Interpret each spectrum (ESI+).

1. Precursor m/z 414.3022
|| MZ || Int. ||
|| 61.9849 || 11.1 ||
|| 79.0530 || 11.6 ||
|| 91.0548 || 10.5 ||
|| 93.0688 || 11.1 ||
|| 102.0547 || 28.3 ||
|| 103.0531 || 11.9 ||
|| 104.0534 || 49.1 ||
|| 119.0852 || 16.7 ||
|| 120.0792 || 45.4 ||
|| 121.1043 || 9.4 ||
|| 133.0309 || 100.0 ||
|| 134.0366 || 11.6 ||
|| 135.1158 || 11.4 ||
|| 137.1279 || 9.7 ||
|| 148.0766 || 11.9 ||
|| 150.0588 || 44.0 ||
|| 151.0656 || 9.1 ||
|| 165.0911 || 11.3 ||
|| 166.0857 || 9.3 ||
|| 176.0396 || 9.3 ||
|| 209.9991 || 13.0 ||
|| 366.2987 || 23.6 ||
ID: Ion C23H44NO3S+, likely [M+H]+ of C23H43NO3S; structure open. Likely class: Carboxylic acids and derivatives. RT = 499 s.
Annotated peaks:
79.0530: C6H7+
91.0548: C7H7+
93.0688: C7H9+
102.0547: C4H8NO2+
103.0531: C8H7+
104.0534: C4H10NS+
119.0852: C9H11+
120.0792: C8H10N+
133.0309: C5H9O2S+
135.1158: C10H15+
148.0766: C9H10NO+
150.0588: C5H12NO2S+
165.0911: C10H13O2+
166.0857: C9H12NO2+
176.0396: C6H10NO3S+
366.2987: C22H40NO3+

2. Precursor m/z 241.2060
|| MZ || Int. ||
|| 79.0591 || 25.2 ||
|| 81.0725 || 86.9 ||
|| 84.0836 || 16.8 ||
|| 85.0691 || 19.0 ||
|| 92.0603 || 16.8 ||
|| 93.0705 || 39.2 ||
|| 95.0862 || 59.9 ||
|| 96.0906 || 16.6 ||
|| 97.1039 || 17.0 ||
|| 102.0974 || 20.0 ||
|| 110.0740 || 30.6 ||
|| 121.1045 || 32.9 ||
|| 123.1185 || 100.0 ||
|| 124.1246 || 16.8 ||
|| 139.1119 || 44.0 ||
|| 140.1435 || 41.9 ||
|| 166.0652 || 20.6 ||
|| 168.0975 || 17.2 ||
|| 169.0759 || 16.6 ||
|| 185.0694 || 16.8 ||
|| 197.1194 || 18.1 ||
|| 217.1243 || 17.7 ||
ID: Unknown. RT = 248 s

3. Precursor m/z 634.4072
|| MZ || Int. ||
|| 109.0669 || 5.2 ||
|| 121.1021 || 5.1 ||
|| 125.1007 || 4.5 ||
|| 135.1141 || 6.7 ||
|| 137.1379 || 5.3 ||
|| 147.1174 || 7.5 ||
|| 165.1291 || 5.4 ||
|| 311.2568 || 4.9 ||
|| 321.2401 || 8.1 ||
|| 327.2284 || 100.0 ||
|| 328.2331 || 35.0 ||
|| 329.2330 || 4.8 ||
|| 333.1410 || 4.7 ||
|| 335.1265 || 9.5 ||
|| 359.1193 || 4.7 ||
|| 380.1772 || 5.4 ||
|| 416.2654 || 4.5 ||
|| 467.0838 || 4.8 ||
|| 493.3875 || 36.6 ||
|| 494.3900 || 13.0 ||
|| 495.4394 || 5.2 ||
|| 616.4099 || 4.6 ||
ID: Best ion formula, uncertain: C32H61NO9P+. A better scan would help confirm this. RT = 448 s.
Annotated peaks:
121.1021: C9H13+
147.1174: C11H15+
165.1291: C11H17O+
311.2568: C19H35O3+
321.2401: C20H33O3+
493.3875: C30H53O5+
495.4394: C31H59O4+

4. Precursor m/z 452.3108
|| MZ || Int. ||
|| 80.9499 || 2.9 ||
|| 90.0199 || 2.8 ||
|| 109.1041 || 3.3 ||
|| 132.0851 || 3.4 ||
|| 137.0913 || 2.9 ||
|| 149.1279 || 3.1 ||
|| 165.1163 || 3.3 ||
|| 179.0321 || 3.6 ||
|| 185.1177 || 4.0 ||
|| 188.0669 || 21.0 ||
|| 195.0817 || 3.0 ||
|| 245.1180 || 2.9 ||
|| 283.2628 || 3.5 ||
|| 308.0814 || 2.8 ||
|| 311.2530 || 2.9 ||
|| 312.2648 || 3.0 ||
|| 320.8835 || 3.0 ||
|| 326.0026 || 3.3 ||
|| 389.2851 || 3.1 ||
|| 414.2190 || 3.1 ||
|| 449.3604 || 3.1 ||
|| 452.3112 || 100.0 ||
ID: Best ion formula, uncertain: C27H43NNaO3+. Another ion of the same compound would help confirm this. RT = 516 s

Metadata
Source given for the study: environmental samples
MS platform: maXis
Preparation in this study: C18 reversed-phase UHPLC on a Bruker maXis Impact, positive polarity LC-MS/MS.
Material: bacterial isolate
Setting: cave
Project: Cave Bacteria Metabolic Profiling
